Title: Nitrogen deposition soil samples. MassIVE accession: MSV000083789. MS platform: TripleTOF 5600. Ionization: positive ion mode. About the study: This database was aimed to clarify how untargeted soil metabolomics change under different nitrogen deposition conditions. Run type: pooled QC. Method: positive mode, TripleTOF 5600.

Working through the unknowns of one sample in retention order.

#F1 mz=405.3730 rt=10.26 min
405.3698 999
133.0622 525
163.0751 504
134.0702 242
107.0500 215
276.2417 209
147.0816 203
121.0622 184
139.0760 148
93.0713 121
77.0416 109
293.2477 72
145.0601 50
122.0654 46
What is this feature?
Low-mass fragments fit 145.0601 C5H9N2O3+, 93.0713 C7H9+. No confident formula. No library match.

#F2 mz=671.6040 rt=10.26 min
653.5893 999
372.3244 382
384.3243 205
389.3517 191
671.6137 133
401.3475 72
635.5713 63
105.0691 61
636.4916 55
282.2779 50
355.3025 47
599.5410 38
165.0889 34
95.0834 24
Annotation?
Tentative composition C40H80NO6+. The selected precursor is its M+1 isotope peak.

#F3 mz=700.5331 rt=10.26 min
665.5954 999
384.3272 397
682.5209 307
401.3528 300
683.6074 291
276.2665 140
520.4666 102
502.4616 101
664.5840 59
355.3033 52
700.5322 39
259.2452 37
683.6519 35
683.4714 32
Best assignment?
Tentative composition C39H74NO9+. Confidence 0.80.
Peaks: 700.5322 = C39H74NO9+ precursor; 682.5209 = C39H72NO8+; 502.4616 = C33H60NO2+; 384.3272 = C26H42NO+; 355.3033 = C25H39O+; 276.2665 = C19H34N+

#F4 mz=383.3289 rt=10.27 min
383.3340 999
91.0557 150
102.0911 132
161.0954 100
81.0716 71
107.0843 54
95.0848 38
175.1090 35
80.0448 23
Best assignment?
[M+H]+ of C27H42O; best candidate, uncertain: 3,5-cholestadien-7-one, CC(C)CCCC(C)C1CCC2C3C(=O)C=C4C=CCCC4(C)C3CCC12C. Confidence 0.65.
Ranked candidates for C27H42O [M+H]+: 3,5-cholestadien-7-one, CC(C)CCCC(C)C1CCC2C3C(=O)C=C4C=CCCC4(C)C3CCC12C (65%); not listed (35%)
Peaks: 383.3340 = C27H43O+ precursor; 161.0954 = C11H13O+; 107.0843 = C8H11+; 95.0848 = C7H11+; 91.0557 = C7H7+

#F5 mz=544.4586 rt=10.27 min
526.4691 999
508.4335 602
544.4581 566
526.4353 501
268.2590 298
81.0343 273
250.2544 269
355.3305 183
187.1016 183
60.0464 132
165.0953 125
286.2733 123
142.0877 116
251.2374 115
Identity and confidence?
Tentative composition C31H62NO6+. Another ion of the same compound would help confirm this.

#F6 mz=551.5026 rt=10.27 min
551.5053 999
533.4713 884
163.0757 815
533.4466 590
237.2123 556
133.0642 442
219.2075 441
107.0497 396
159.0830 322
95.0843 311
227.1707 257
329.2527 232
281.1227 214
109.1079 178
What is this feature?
Tentative composition C35H67O4+. A better scan would help confirm this.

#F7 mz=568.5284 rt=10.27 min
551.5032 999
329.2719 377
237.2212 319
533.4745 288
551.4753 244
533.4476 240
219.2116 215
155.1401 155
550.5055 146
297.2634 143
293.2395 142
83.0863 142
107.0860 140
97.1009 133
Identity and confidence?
C35H70NO4+; most likely C35H66O4 as [M+NH4]+. No structure assigned. Confidence 0.79.
Ranked candidates for C35H66O4 [M+NH4]+: 2-[(Z)-pentadec-10-enoyl]oxyicosanoic acid, CCCCC=CCCCCCCCCC(=O)OC(CCCCCCCCCCCCCCCCCC)C(=O)O (7%); 2-[(Z)-heptadec-10-enoyl]oxyoctadecanoic acid, CCCCCCC=CCCCCCCCCC(=O)OC(CCCCCCCCCCCCCCCC)C(=O)O (7%); 7-[(Z)-octadec-9-enoyl]oxyheptadecanoic acid, CCCCCCCCC=CCCCCCCCC(=O)OC(CCCCCCCCCC)CCCCCC(=O)O (6%); 8-[(Z)-nonadec-9-enoyl]oxyhexadecanoic acid, CCCCCCCCCC=CCCCCCCCC(=O)OC(CCCCCCCC)CCCCCCC(=O)O (6%); 2-[(Z)-icos-11-enoyl]oxypentadecanoic acid, CCCCCCCCC=CCCCCCCCCCC(=O)OC(CCCCCCCCCCCCC)C(=O)O (5%); not listed (69%)
Peaks: 551.5032 = C35H67O4+; 329.2719 = C19H37O4+; 237.2212 = C16H29O+; 219.2116 = C16H27+; 107.0860 = C8H11+; 97.1009 = C7H13+; 83.0863 = C6H11+

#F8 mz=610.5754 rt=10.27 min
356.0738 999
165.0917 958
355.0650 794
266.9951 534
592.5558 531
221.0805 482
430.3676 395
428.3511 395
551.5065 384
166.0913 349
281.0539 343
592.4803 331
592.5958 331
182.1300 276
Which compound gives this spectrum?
Tentative composition C38H76NO4+. A better scan would help confirm this.

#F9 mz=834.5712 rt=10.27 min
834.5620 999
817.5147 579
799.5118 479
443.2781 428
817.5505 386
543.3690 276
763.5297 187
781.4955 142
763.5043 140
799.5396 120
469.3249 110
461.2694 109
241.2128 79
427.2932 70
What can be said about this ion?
Losses from the precursor: NH3 to 817.5505, H2O + NH3 to 799.5396. No confident formula. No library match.

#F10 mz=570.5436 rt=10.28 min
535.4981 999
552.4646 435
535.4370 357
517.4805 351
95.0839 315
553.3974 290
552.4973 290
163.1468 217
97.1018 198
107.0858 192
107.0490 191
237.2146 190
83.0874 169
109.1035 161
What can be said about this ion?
Low-mass fragments fit 107.0858 C8H11+, 97.1018 C7H13+. No confident formula. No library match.

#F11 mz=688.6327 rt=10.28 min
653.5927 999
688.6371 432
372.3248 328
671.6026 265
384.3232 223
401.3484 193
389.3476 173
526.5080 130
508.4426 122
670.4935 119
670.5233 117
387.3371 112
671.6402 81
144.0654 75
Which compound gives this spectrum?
Losses from the precursor: NH3 to 671.6026, H2O + NH3 to 653.5927. No confident formula. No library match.

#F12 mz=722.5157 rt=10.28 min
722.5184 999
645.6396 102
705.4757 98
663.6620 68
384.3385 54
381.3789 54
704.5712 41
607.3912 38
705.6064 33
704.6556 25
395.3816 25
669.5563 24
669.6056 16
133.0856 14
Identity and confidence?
Tentative composition C39H73NNaO9+. Another ion of the same compound would help confirm this.

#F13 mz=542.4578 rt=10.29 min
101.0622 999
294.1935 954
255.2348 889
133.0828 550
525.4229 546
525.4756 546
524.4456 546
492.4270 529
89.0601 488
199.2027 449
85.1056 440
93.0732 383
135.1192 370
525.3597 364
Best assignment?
Losses from the precursor: H2O to 524.4456. Low-mass fragments fit 89.0601 C4H9O2+. Commonly read as 89.0601 (polyethylene glycol unit), though other structures fit. No confident formula. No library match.

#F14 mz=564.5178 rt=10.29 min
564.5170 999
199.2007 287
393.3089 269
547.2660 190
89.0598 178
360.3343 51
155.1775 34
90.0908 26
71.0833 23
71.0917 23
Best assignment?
Low-mass fragments fit 90.0908 C4H12NO+, 89.0598 C4H9O2+. Commonly read as 89.0598 (polyethylene glycol unit), though other structures fit. No confident formula. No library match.

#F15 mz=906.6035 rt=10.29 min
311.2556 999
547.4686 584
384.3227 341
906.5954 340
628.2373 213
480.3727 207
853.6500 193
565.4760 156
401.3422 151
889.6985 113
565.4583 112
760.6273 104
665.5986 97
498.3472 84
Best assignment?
Likely the lipid PI 38:3 (C47H85O13P, [M+NH4]+). Confidence 0.75.
Peaks: 665.5986 = C42H82O3P+; 565.4760 = C35H66O3P+; 565.4583 = C31H66O6P+; 401.3422 = C27H45O2+; 311.2556 = C19H35O3+
